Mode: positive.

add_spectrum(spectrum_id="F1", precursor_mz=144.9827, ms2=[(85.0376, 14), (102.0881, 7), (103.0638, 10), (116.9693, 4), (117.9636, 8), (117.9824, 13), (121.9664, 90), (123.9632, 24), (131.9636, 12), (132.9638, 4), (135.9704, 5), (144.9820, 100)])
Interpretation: Reads as inorganic or metal-containing ion. tR 12.7 min.

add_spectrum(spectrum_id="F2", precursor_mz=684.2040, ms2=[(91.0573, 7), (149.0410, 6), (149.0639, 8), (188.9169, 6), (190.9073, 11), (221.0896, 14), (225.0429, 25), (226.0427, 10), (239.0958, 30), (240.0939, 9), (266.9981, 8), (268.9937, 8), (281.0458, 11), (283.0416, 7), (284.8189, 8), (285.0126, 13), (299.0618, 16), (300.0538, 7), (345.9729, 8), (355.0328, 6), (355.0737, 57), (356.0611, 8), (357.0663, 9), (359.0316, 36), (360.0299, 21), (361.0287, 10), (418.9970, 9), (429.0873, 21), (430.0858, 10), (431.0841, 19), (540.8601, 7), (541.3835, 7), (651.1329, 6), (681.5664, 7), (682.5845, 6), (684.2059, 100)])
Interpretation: Reads as siloxane background ion. A better scan would help confirm this. tR 12.8 min.

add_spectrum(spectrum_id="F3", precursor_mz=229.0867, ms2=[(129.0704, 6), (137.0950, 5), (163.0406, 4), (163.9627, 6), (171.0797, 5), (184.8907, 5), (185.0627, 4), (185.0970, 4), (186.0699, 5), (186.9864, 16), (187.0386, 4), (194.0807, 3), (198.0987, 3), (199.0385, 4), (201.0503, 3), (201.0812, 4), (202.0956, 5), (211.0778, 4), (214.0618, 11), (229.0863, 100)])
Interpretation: Ion C14H13O3+, likely [M+H]+ of C14H12O3; structure open. tR 12.8 min.

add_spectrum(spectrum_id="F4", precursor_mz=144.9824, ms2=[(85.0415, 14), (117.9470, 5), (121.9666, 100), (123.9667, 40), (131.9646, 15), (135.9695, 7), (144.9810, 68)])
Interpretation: Reads as inorganic or metal-containing ion. tR 12.7 min.

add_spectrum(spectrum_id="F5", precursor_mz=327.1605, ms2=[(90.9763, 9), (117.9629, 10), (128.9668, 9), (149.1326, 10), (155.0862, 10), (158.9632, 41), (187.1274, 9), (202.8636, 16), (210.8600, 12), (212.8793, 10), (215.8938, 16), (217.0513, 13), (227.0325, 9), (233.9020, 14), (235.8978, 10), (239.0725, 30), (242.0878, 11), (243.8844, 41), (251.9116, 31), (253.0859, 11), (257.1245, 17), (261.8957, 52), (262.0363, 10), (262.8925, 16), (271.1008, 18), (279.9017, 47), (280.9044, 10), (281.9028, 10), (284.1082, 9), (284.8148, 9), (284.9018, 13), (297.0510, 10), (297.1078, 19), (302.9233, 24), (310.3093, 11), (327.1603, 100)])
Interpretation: Ion formula probably C20H23O4+. A better scan would help confirm this. Some main peaks are unassigned, so the spectrum may be mixed. tR 13.0 min.

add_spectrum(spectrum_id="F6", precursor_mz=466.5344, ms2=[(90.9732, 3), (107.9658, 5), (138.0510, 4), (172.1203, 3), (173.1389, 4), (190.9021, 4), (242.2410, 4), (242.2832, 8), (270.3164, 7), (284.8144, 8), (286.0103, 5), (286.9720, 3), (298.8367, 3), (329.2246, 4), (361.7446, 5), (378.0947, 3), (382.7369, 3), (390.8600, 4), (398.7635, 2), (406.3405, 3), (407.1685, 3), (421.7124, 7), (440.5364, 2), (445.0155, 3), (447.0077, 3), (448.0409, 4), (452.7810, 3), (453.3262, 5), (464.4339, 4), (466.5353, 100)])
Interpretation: Ion formula probably C32H68N+. tR 12.8 min.

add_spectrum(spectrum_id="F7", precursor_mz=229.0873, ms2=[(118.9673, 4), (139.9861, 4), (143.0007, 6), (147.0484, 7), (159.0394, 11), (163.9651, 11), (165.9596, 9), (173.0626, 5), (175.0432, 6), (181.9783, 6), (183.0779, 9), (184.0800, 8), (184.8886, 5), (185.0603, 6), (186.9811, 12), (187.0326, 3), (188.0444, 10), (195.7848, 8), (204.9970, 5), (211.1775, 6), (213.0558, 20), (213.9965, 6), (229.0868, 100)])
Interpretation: The ion is C14H13O3+. A better scan would help confirm this. tR 12.7 min.

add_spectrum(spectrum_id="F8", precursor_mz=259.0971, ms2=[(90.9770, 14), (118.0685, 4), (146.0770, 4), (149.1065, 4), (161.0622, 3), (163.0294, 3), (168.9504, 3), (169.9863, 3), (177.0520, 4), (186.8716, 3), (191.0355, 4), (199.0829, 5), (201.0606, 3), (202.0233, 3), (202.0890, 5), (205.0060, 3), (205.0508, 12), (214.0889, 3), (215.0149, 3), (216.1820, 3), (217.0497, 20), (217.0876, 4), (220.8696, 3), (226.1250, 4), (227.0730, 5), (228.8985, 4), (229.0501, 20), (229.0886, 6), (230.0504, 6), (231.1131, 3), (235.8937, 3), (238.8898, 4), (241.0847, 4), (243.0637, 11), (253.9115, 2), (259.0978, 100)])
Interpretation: The ion is C15H15O4+. tR 13.0 min.

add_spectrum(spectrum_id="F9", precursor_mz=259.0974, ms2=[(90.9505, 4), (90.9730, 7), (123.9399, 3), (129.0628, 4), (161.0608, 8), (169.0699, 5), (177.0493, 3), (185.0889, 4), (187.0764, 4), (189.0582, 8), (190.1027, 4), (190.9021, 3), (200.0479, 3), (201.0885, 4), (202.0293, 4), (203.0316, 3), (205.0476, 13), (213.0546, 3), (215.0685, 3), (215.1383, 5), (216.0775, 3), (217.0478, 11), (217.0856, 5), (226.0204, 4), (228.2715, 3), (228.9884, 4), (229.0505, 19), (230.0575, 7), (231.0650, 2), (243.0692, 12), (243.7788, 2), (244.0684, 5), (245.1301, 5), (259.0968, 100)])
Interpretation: Ion C15H15O4+, likely [M+H]+ of C15H14O4; structure open. tR 13.0 min.

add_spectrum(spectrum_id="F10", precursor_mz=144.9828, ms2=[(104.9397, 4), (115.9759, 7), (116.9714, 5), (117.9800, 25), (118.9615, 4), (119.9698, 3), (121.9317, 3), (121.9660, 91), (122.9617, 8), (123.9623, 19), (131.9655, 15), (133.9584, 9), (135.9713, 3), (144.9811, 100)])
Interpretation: Reads as inorganic or metal-containing ion. tR 13.2 min.

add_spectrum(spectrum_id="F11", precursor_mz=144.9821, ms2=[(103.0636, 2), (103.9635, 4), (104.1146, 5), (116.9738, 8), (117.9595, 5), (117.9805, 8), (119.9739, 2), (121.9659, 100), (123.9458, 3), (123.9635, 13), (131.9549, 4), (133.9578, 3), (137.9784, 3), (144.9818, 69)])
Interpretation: Reads as inorganic or metal-containing ion. tR 13.2 min.

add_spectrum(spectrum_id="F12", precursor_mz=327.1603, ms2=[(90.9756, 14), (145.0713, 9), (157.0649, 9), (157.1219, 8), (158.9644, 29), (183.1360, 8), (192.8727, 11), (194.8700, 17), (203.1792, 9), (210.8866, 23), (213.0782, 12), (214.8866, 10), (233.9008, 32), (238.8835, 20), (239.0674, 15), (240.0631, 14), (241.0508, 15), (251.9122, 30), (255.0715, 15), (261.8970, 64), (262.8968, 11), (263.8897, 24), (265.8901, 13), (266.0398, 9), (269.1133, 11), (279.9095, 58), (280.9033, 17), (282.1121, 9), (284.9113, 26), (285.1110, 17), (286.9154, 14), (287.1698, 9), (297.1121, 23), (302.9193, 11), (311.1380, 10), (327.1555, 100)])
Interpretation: Ion formula probably C20H23O4+. A better scan would help confirm this. Some main peaks are unassigned, so the spectrum may be mixed. tR 13.0 min.

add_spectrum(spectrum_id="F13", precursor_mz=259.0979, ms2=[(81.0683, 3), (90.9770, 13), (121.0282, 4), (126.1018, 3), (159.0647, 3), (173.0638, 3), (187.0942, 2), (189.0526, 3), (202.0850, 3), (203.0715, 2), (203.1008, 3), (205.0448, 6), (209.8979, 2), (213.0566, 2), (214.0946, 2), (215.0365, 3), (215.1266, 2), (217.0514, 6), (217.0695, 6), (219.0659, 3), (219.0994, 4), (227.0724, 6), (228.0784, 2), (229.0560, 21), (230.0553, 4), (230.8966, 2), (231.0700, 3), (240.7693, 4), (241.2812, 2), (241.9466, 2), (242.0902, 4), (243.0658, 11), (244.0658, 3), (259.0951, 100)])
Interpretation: The ion is C15H15O4+. A better scan would help confirm this. tR 13.0 min.

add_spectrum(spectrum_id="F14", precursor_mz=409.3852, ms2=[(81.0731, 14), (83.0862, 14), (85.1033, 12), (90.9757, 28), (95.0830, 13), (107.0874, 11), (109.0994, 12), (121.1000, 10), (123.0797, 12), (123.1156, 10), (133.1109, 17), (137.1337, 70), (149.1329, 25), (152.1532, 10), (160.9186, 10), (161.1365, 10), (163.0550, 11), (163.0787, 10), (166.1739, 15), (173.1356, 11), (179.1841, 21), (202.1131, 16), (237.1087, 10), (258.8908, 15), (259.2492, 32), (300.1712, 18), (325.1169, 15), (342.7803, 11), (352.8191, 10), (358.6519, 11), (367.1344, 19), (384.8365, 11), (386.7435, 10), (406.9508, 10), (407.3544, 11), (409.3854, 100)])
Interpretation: The ion is C30H49+. A better scan would help confirm this. Some main peaks are unassigned, so the spectrum may be mixed. tR 12.9 min.

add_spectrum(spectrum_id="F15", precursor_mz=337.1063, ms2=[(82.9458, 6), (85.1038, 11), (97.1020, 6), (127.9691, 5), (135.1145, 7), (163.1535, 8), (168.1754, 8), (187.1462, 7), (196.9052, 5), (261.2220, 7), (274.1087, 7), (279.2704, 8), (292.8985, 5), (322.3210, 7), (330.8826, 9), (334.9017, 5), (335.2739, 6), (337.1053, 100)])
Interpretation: Ion formula probably C18H18NaO5+. This spectrum alone may not be enough to confirm it. tR 13.0 min.

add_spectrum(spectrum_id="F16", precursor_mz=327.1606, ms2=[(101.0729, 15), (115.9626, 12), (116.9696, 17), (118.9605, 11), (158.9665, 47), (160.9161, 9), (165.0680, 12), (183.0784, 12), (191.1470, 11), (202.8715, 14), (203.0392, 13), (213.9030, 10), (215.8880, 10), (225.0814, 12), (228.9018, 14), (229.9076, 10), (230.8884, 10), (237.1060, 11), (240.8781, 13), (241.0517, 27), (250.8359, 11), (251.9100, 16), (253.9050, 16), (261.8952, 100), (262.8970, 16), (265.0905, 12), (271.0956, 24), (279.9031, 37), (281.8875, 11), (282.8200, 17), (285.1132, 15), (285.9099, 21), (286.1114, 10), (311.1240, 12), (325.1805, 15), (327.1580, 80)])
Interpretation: Ion formula probably C20H23O4+. A better scan would help confirm this. Some main peaks are unassigned, so the spectrum may be mixed. tR 12.9 min.

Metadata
Species: Citrus sinensis
Acquired on: maXis 4G
Study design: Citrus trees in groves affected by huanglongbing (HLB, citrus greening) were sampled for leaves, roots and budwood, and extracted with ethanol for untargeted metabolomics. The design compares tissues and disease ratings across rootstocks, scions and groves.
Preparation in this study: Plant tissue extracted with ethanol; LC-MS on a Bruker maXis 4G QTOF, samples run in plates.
Sample: material: Budwood; genotype: rootstock: Swingle; strain: Hamlin; hlb disease rating: 1
Dataset: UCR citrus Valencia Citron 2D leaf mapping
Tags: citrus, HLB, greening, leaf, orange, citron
